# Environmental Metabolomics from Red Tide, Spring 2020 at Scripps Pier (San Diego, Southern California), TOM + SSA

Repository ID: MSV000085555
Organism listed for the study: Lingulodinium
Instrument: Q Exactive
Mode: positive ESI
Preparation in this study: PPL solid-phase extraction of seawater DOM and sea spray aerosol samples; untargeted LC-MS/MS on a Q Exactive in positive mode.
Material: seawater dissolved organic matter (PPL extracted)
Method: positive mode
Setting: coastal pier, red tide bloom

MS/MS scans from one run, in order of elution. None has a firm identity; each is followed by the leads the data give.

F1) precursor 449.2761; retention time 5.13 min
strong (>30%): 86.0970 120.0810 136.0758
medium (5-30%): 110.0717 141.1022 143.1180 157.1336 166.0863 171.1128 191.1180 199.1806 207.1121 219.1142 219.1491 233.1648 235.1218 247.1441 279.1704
Likely formula C23H36N4O5 ([M+H]+, ion C23H37N4O5+). Class: Polypeptides. A better scan would help confirm this. (p = 0.91).
Peaks: 86.0970 C5H12N+; 110.0717 C5H8N3+; 136.0758 C8H10NO+; 141.1022 C7H13N2O+; 143.1180 C7H15N2O+; 157.1336 C8H17N2O+; 166.0863 C9H12NO2+; 171.1128 C8H15N2O2+; 191.1180 C11H15N2O+; 199.1806 C11H23N2O+; 219.1142 C12H15N2O2+; 219.1491 C13H19N2O+; 233.1648 C14H21N2O+; 247.1441 C14H19N2O2+; 279.1704 C15H23N2O3+

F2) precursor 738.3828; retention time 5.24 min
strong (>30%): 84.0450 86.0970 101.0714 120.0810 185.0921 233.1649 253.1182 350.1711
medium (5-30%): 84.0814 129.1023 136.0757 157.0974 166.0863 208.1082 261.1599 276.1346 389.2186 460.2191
Low-mass fragments fit 157.0974 C7H13N2O2+, 136.0757 C8H10NO+, 101.0714 C4H9N2O+, 86.0970 C5H12N+, 84.0814 C5H10N+, 84.0450 C4H6NO+.

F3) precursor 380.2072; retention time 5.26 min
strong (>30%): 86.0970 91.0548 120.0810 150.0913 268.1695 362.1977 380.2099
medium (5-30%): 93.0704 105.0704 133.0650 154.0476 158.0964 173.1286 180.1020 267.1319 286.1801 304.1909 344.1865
Neutral losses: H2O to 362.1977, 2 H2O to 344.1865. Tentative formulas, best first: C20H30NO6+ (90% of fragment height). The first would be C20H29NO6 as [M+H]+. If C20H30NO6+: fragments: 362.1977 C20H28NO5+, 344.1865 C20H26NO4+, 304.1909 C18H26NO3+, 286.1801 C18H24NO2+, 268.1695 C18H22NO+, 180.1020 C10H14NO2+, 158.0964 C11H12N+, 150.0913 C9H12NO+, 133.0650 C9H9O+, 105.0704 C8H9+, 93.0704 C7H9+, 91.0548 C7H7+, 86.0970 C5H12N+.

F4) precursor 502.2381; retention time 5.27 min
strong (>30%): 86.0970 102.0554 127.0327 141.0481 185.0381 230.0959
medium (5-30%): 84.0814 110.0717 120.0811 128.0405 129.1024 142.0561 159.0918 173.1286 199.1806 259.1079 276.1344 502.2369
Low-mass fragments fit 173.1286 C8H17N2O2+, 159.0918 C10H11N2+, 110.0717 C5H8N3+, 102.0554 C4H8NO2+, 86.0970 C5H12N+, 84.0814 C5H10N+.

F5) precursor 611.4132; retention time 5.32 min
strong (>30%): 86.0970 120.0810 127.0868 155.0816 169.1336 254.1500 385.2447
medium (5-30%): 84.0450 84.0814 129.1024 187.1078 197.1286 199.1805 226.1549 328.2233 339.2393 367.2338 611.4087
Likely formula C30H54N6O7 ([M+H]+, ion C30H55N6O7+). A better scan would help confirm this. (p = 0.70).
Peaks: 84.0450 C4H6NO+; 84.0814 C5H10N+; 86.0970 C5H12N+; 127.0868 C6H11N2O+; 155.0816 C7H11N2O2+; 169.1336 C9H17N2O+; 187.1078 C8H15N2O3+; 197.1286 C10H17N2O2+; 199.1805 C11H23N2O+; 226.1549 C11H20N3O2+; 254.1500 C12H20N3O3+; 328.2233 C16H30N3O4+; 367.2338 C18H31N4O4+; 385.2447 C18H33N4O5+; 611.4087 C30H55N6O7+ precursor

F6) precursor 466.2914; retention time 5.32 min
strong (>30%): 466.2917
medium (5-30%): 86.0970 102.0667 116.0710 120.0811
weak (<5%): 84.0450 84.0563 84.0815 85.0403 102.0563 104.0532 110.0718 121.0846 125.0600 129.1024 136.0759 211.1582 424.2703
Low-mass fragments fit 136.0759 C8H10NO+, 125.0600 C7H9O2+, 116.0710 C5H10NO2+, 110.0718 C5H8N3+, 102.0667 C3H8N3O+, 86.0970 C5H12N+, 84.0563 C3H6N3+. Tentative formulas, best first: C24H40N3O6+ (75% of fragment height).

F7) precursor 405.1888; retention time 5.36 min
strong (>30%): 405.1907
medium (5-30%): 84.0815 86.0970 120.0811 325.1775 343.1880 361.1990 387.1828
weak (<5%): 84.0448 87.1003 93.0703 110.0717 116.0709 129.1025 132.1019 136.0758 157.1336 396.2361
Neutral losses: CO2 to 361.1990. Low-mass fragments fit 157.1336 C8H17N2O+, 136.0758 C8H10NO+, 132.1019 C6H14NO2+, 116.0709 C5H10NO2+, 110.0717 C5H8N3+, 93.0703 C7H9+, 86.0970 C5H12N+, 84.0448 C4H6NO+.

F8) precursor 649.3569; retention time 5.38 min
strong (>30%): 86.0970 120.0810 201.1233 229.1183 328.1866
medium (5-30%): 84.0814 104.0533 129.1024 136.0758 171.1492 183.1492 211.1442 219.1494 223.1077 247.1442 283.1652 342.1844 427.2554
Low-mass fragments fit 171.1492 C9H19N2O+, 136.0758 C8H10NO+, 86.0970 C5H12N+, 84.0814 C5H10N+.

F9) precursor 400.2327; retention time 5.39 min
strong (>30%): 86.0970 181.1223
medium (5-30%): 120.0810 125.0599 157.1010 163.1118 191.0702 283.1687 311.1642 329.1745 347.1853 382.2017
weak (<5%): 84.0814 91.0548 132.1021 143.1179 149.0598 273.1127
Tentative composition C20H34NO7+. A better scan would help confirm this. (p = 0.80).
Peaks: 91.0548 C7H7+; 125.0599 C7H9O2+; 149.0598 C9H9O2+; 157.1010 C12H13+; 163.1118 C11H15O+; 181.1223 C11H17O2+; 191.0702 C11H11O3+; 311.1642 C20H23O3+ (loss of H11NO4); 329.1745 C20H25O4+ (loss of H9NO3); 347.1853 C20H27O5+ (loss of 2 H2O + NH3)

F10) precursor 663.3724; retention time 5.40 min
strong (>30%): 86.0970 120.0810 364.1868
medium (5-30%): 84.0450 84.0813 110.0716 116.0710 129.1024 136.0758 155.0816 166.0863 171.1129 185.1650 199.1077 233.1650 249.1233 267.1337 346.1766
Low-mass fragments fit 171.1129 C8H15N2O2+, 155.0816 C7H11N2O2+, 136.0758 C8H10NO+, 116.0710 C5H10NO2+, 110.0716 C5H8N3+, 86.0970 C5H12N+, 84.0813 C5H10N+, 84.0450 C4H6NO+.

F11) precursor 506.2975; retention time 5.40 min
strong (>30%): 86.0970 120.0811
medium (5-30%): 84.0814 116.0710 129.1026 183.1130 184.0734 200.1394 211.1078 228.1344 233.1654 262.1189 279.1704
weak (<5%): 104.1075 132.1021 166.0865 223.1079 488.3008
Likely formula C25H39N5O6 ([M+H]+, ion C25H40N5O6+). Class: Polypeptides. (p = 0.89).
Peaks: 84.0814 C5H10N+; 86.0970 C5H12N+; 104.1075 C5H14NO+; 116.0710 C5H10NO2+; 132.1021 C6H14NO2+; 166.0865 C9H12NO2+; 183.1130 C9H15N2O2+; 200.1394 C9H18N3O2+; 211.1078 C10H15N2O3+; 223.1079 C11H15N2O3+; 228.1344 C10H18N3O3+; 233.1654 C14H21N2O+; 262.1189 C13H16N3O3+; 279.1704 C15H23N2O3+

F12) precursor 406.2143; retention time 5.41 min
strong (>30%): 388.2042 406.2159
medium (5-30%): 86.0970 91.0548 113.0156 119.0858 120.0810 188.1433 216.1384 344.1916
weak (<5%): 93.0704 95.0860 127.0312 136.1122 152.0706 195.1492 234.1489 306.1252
Likely formula C23H32ClNO3 ([M+H]+, ion C23H33ClNO3+). (p = 0.89).
Chance of each structure for C23H32ClNO3 [M+H]+: halichlorine, CC1C=CC(O)C=C(Cl)CCOC(=O)C2=CCC3CCCC4(CCCC14)N3C2, p=19%; something else, p=81%
Peaks: 86.0970 C5H12N+; 91.0548 C7H7+; 93.0704 C7H9+; 95.0860 C7H11+; 113.0156 C6H6Cl+; 119.0858 C9H11+; 127.0312 C7H8Cl+; 136.1122 C9H14N+; 188.1433 C13H18N+; 216.1384 C14H18NO+; 234.1489 C14H20NO2+; 388.2042 C23H31ClNO2+ (loss of H2O); 406.2159 C23H33ClNO3+ precursor

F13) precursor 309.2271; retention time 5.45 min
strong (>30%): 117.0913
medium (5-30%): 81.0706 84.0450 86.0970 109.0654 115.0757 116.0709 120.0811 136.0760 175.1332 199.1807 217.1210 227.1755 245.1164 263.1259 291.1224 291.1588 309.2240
Low-mass fragments fit 136.0760 C8H10NO+, 117.0913 C6H13O2+, 116.0709 C5H10NO2+, 109.0654 C7H9O+, 86.0970 C5H12N+, 84.0450 C4H6NO+.

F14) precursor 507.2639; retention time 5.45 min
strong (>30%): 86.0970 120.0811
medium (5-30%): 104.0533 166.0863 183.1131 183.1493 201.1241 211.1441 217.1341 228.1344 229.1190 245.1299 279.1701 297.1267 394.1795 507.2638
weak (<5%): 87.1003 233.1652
Low-mass fragments fit 86.0970 C5H12N+.

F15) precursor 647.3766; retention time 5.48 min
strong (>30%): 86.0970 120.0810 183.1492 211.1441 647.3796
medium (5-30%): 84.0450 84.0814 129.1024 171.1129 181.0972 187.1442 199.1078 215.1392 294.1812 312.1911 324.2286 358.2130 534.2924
Low-mass fragments fit 171.1129 C8H15N2O2+, 86.0970 C5H12N+, 84.0814 C5H10N+, 84.0450 C4H6NO+.
